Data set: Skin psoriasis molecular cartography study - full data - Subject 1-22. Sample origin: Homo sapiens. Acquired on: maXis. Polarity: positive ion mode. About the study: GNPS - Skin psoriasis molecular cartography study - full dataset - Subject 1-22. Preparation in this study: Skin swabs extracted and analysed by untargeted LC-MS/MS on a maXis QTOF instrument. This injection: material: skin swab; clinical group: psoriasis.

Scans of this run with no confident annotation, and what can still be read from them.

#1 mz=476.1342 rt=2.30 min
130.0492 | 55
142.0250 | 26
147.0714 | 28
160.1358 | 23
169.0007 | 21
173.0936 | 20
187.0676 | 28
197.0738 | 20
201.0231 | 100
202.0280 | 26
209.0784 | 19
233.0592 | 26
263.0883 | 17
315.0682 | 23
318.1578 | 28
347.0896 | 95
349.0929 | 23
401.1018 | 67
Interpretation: Losses from the precursor: C2H5NO2 to 401.1018, C5H7NO3 to 347.0896. No confident formula. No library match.

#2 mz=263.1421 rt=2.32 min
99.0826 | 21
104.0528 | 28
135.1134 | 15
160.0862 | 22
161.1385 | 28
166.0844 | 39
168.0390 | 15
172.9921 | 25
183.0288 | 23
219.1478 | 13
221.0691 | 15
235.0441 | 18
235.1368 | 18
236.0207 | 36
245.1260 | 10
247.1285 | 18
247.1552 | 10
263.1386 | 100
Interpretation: No confident formula. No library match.

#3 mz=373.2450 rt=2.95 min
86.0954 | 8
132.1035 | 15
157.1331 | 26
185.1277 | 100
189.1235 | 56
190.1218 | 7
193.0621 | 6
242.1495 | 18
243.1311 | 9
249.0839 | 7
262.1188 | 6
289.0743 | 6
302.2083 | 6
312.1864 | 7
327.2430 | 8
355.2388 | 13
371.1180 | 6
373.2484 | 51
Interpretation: Fragments with one fitting formula: 86.0954 C5H12N+. Candidate ion formulas, none certain: C17H33N4O5+ 0.11. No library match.
